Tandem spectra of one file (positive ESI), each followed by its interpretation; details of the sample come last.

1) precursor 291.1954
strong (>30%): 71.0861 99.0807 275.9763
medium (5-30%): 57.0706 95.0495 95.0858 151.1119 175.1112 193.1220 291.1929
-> Small ions: 151.1119 C10H15O+, 99.0807 C6H11O+, 95.0858 C7H11+, 95.0495 C6H7O+, 71.0861 C5H11+. Formula: undetermined. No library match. Elutes at 297 s.

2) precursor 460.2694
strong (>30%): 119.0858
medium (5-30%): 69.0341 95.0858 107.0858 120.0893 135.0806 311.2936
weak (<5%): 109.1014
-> Small ions: 135.0806 C9H11O+, 119.0858 C9H11+, 107.0858 C8H11+, 95.0858 C7H11+. Formula: undetermined. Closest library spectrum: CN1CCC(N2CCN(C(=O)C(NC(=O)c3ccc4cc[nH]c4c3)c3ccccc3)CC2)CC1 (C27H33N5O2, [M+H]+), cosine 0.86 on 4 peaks; too weak to name it. Elutes at 294 s.

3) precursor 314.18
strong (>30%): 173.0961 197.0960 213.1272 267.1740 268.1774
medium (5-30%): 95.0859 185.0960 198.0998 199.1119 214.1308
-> Small ions: 95.0859 C7H11+. Formula: undetermined. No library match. Elutes at 299 s.

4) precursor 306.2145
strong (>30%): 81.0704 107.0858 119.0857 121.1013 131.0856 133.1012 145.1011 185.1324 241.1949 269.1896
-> Likely formula C19H28O3 ([M+H]+, ion C19H29O3+). What was isolated is the M+1 isotope of that ion. Estimated probability 0.79. Elutes at 295 s.

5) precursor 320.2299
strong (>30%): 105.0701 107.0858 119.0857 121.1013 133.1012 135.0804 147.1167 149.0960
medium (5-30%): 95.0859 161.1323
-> Best ion formula, uncertain: C20H31O3+. What was isolated is the M+1 isotope of that ion. Estimated probability 0.81. Elutes at 287 s.

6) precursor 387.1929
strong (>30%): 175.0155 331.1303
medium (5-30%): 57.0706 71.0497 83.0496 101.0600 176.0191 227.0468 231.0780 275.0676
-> Small ions: 101.0600 C5H9O2+, 83.0496 C5H7O+, 71.0497 C4H7O+. Formula: undetermined. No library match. Elutes at 289 s.

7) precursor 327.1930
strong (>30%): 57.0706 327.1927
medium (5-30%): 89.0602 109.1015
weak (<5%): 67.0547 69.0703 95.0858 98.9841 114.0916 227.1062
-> Small ions: 114.0916 C6H12NO+, 109.1015 C8H13+, 95.0858 C7H11+, 89.0602 C4H9O2+, 69.0703 C5H9+, 67.0547 C5H7+. Commonly read as 89.0602 (polyethylene glycol unit), though other structures fit. Formula: undetermined. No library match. Elutes at 295 s.

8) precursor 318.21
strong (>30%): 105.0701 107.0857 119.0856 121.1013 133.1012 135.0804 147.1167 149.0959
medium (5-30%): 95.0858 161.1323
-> Small ions: 107.0857 C8H11+, 105.0701 C8H9+, 95.0858 C7H11+. Formula: undetermined. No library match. Elutes at 289 s.

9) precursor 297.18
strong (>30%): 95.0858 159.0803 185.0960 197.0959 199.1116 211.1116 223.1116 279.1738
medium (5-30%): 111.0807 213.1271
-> Small ions: 111.0807 C7H11O+, 95.0858 C7H11+. Formula: undetermined. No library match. Elutes at 290 s.

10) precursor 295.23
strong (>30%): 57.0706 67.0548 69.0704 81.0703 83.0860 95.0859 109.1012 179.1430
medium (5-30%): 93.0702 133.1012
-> Small ions: 95.0859 C7H11+, 93.0702 C7H9+, 83.0860 C6H11+, 81.0703 C6H9+, 69.0704 C5H9+, 67.0548 C5H7+. Formula: undetermined. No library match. Elutes at 299 s.

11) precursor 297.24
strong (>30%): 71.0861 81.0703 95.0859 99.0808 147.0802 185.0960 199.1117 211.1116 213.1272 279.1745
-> Small ions: 95.0859 C7H11+, 81.0703 C6H9+, 71.0861 C5H11+. Formula: undetermined. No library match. Elutes at 292 s.

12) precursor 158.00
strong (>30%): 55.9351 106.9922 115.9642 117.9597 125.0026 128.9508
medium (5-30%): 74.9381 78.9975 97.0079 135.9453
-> Likely inorganic or metal-containing ion. Estimated probability 0.80. Elutes at 296 s.

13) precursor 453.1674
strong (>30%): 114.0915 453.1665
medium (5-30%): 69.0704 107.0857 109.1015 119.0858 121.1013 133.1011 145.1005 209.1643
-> Small ions: 133.1011 C10H13+, 121.1013 C9H13+, 119.0858 C9H11+, 114.0915 C6H12NO+, 109.1015 C8H13+, 107.0857 C8H11+, 69.0704 C5H9+. Formula: undetermined. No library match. Elutes at 290 s.

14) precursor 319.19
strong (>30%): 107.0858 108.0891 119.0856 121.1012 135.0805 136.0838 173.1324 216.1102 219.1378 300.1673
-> Small ions: 173.1324 C13H17+, 135.0805 C9H11O+, 121.1012 C9H13+, 119.0856 C9H11+, 107.0858 C8H11+. Formula: undetermined. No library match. Elutes at 285 s.

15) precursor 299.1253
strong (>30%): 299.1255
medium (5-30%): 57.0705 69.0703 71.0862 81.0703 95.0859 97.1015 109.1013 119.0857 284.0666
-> Small ions: 119.0857 C9H11+, 109.1013 C8H13+, 97.1015 C7H13+, 95.0859 C7H11+, 81.0703 C6H9+, 69.0703 C5H9+. Formula: undetermined. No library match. Elutes at 289 s.

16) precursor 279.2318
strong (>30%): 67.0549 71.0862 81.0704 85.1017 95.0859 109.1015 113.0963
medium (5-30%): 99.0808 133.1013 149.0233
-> Small ions: 133.1013 C10H13+, 113.0963 C7H13O+, 109.1015 C8H13+, 99.0808 C6H11O+, 95.0859 C7H11+, 85.1017 C6H13+, 81.0704 C6H9+. Formula: undetermined. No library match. Elutes at 291 s.

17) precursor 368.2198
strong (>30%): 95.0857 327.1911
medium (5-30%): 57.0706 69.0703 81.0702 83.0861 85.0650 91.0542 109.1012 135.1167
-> Small ions: 135.1167 C10H15+, 109.1012 C8H13+, 95.0857 C7H11+, 91.0542 C7H7+, 85.0650 C5H9O+, 83.0861 C6H11+, 81.0702 C6H9+, 69.0703 C5H9+. Commonly read as 91.0542 (benzyl or tropylium), though other structures fit. Formula: undetermined. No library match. Elutes at 296 s.

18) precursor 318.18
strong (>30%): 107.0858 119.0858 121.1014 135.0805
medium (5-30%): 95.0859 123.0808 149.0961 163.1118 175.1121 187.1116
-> Small ions: 163.1118 C11H15O+, 149.0961 C10H13O+, 135.0805 C9H11O+, 123.0808 C8H11O+, 121.1014 C9H13+, 119.0858 C9H11+, 107.0858 C8H11+, 95.0859 C7H11+. Formula: undetermined. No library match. Elutes at 285 s.

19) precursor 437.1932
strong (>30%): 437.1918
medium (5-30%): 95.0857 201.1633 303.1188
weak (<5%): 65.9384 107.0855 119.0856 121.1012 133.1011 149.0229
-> Small ions: 133.1011 C10H13+, 121.1012 C9H13+, 119.0856 C9H11+, 107.0855 C8H11+, 95.0857 C7H11+. Formula: undetermined. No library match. Elutes at 298 s.

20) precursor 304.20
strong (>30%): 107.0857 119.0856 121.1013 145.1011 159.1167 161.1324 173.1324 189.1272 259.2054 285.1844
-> Best ion formula, uncertain: C19H27O3+. What was isolated is the M+1 isotope of that ion. Estimated probability 0.66. Elutes at 292 s.

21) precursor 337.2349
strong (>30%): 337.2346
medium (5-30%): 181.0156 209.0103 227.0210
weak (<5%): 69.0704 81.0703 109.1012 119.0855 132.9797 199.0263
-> Small ions: 119.0855 C9H11+, 109.1012 C8H13+, 81.0703 C6H9+, 69.0704 C5H9+. Formula: undetermined. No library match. Elutes at 292 s.

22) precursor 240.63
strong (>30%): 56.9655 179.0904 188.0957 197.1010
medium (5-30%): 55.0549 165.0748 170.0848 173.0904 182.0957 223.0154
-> Formula: undetermined. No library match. Elutes at 287 s.

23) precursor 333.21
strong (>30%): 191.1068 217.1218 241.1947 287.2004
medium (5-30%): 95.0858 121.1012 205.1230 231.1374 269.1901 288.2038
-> Small ions: 121.1012 C9H13+, 95.0858 C7H11+. Formula: undetermined. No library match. Elutes at 300 s.

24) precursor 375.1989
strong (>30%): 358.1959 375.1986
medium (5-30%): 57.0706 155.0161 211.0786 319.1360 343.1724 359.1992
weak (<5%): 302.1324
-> Formula: undetermined. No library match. Elutes at 285 s.

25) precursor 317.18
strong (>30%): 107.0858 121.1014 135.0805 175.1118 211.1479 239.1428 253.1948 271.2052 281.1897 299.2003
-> Small ions: 121.1014 C9H13+, 107.0858 C8H11+. Formula: undetermined. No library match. Elutes at 288 s.

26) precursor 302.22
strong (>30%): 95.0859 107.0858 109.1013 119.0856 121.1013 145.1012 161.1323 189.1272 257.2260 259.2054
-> Best ion formula, uncertain: C20H29O2+. What was isolated is the M+1 isotope of that ion. Estimated probability 0.76. Elutes at 295 s.

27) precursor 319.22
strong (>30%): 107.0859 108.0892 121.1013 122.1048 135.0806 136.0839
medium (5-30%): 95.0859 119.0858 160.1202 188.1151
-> Small ions: 121.1013 C9H13+, 119.0858 C9H11+, 107.0859 C8H11+, 95.0859 C7H11+. Formula: undetermined. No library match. Elutes at 284 s.

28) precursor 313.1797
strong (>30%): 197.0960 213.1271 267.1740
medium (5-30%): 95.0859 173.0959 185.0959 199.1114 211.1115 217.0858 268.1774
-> Small ions: 173.0959 C12H13O+, 95.0859 C7H11+. Formula: undetermined. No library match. Elutes at 299 s.

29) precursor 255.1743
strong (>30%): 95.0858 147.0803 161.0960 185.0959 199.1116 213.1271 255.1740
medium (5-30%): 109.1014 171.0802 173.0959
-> Small ions: 173.0959 C12H13O+, 161.0960 C11H13O+, 147.0803 C10H11O+, 109.1014 C8H13+, 95.0858 C7H11+. Formula: undetermined. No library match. Elutes at 300 s.

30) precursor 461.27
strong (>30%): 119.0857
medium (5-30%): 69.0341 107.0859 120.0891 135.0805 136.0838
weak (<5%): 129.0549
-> Small ions: 135.0805 C9H11O+, 119.0857 C9H11+, 107.0859 C8H11+. Formula: undetermined. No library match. Elutes at 292 s.

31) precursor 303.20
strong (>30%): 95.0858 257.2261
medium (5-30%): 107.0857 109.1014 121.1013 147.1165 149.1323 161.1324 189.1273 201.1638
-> Small ions: 109.1014 C8H13+, 95.0858 C7H11+. Formula: undetermined. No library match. Elutes at 296 s.

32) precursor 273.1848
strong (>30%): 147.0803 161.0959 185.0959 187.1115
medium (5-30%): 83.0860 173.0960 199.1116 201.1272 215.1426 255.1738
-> Small ions: 173.0960 C12H13O+, 147.0803 C10H11O+, 83.0860 C6H11+. Formula: undetermined. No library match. Elutes at 300 s.

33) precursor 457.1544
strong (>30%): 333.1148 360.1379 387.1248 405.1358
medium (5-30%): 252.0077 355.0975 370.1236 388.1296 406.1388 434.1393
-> Formula: undetermined. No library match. Elutes at 283 s.

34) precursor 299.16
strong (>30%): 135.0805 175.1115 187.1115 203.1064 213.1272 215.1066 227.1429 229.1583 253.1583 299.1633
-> Small ions: 135.0805 C9H11O+. Formula: undetermined. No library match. Elutes at 286 s.

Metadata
Species: Euphorbiaceae
MS platform: Q-Exactive Plus
Preparation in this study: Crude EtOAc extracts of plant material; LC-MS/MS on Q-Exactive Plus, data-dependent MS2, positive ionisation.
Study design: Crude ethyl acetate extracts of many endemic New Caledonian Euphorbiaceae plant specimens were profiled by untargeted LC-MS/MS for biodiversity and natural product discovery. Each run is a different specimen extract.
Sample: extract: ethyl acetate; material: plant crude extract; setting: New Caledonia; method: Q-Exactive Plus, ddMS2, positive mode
Study: New Caledonian Euphorbiaceae part2
MassIVE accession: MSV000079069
